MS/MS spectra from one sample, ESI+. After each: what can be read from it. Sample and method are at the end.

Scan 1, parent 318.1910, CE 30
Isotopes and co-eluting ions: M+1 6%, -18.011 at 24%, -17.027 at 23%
97.0647:100[C6H9O+] 99.0436:96[C5H7O2+] 89.6570:48 113.0601:48[C6H9O2+]
Assignment: Likely formula C15H24O6 ([M+NH4]+, ion C15H28NO6+). Elutes at 15.3 min.

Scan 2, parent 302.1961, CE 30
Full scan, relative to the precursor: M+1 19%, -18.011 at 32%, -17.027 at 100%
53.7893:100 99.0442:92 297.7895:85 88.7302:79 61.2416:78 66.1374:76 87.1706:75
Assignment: Best ion formula, uncertain: C15H28NO5+. This scan alone may not settle the call. Some main peaks are unassigned, so the spectrum may be mixed. Elutes at 15.3 min.

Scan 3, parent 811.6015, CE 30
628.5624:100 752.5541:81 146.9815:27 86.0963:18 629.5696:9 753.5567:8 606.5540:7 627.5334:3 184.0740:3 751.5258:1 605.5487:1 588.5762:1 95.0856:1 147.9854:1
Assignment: Ion formula C44H86NNaO8P+; adduct and structure open. What was isolated is the M+1 isotope of that ion. The spectrum may be mixed. Elutes at 15.3 min.

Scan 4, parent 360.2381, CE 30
88.1117:100[C5H14N+] 169.1851:56
Assignment: Ion formula C18H34NO6+; adduct and structure open. This scan alone may not settle the call. The spectrum may be mixed. Elutes at 15.3 min.

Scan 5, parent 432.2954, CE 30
88.1120:100[C5H14N+] 159.0642:42[C7H11O4+] 105.1506:38 52.4739:33
Assignment: Best ion formula, uncertain: C22H42NO7+. This scan alone may not settle the call. The spectrum may be mixed. Elutes at 15.3 min.

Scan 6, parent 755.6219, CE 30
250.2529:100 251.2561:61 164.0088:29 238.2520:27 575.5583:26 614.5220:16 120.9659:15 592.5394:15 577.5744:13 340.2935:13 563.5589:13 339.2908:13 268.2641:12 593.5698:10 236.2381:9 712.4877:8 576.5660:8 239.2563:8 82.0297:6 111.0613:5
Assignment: Ion formula C44H84NO8+; adduct and structure open. What was isolated is the M+1 isotope of that ion. The spectrum may be mixed. Elutes at 15.3 min.

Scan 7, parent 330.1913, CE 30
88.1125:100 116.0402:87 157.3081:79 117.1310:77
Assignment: Best ion formula, uncertain: C16H28NO6+. This scan alone may not settle the call. Some main peaks are unassigned, so the spectrum may be mixed. The spectrum may be mixed. Elutes at 15.3 min.

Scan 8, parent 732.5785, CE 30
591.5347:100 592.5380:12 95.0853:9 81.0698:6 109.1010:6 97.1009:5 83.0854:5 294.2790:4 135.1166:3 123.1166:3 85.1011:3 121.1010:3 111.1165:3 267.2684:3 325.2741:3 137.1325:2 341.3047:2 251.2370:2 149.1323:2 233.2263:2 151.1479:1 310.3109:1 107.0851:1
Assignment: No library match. Ranked ion formulas (unconfirmed): C44H78NO7+ (93% of fragment height). By mass alone: 109.1010 C8H13+, 97.1009 C7H13+, 95.0853 C7H11+, 83.0854 C6H11+, 81.0698 C6H9+. The spectrum may be mixed. Elutes at 15.3 min.

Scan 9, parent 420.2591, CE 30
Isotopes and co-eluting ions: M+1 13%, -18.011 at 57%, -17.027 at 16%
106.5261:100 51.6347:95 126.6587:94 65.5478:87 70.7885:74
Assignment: Best ion formula, uncertain: C20H38NO8+. This scan alone may not settle the call. Some main peaks are unassigned, so the spectrum may be mixed. Elutes at 15.3 min.

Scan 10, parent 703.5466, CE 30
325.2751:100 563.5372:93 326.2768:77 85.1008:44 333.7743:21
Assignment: Ion formula C39H77NO7P+; adduct and structure open. Likely class: Glycerophospholipids. What was isolated is the M+1 isotope of that ion. Elutes at 15.3 min.

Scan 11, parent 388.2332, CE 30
88.1120:100[C5H14N+] 55.1322:28 201.2845:25 119.6503:24 118.5023:22
Assignment: Best ion formula, uncertain: C19H34NO7+. Another ion of the same compound would help confirm this. The spectrum may be mixed. Elutes at 15.3 min.

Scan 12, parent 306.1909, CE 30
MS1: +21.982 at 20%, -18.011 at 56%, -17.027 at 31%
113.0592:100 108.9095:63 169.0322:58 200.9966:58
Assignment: Best ion formula, uncertain: C14H28NO6+. Some main peaks are unassigned, so the spectrum may be mixed. Elutes at 15.3 min.

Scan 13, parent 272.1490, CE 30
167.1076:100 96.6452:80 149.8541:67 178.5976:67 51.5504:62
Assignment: Best ion formula, uncertain: C13H22NO5+. Another ion of the same compound would help confirm this. Some main peaks are unassigned, so the spectrum may be mixed. The spectrum may be mixed. Elutes at 15.3 min.

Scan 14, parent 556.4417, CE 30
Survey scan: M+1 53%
133.0860:100[C6H13O3+] 89.0597:80[C4H9O2+] 59.0605:39 267.0632:31 287.2872:29 321.0162:28 213.0191:26 79.0034:24[CH3O4+]
Assignment: Tentatively Octaethylene glycol monododecyl ether, CCCCCCCCCCCCOCCOCCOCCOCCOCCOCCOCCOCCO or a related isomer (C28H58O9, [M+NH4]+). Elutes at 15.3 min.
Possible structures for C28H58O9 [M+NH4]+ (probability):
0.52 Octaethylene glycol monododecyl ether, CCCCCCCCCCCCOCCOCCOCCOCCOCCOCCOCCOCCO
0.48 other

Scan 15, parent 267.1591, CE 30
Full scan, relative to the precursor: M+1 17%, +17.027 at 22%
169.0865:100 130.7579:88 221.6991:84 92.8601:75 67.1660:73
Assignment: Ion formula C15H23O4+; adduct and structure open. This scan alone may not settle the call. Some main peaks are unassigned, so the spectrum may be mixed. Elutes at 15.3 min.

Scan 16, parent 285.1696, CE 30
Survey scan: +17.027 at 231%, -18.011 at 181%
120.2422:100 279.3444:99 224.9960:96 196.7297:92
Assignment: Best ion formula, uncertain: C15H25O5+. Another ion of the same compound would help confirm this. Some main peaks are unassigned, so the spectrum may be mixed. Elutes at 15.3 min.

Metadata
Sample origin: Caenorhabditis elegans
Acquired on: Thermo Orbitrap ID-X Tribrid
Study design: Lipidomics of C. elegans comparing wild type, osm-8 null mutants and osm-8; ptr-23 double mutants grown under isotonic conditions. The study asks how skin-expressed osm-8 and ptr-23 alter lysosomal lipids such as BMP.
Run details: genotype: osm-8(dr170) mutant; method: positive mode lipidomics, C18; time: day 1 adult; medium: NGM plates with OP50, 51 mM NaCl; material: whole worms (day 1 adults)
Project: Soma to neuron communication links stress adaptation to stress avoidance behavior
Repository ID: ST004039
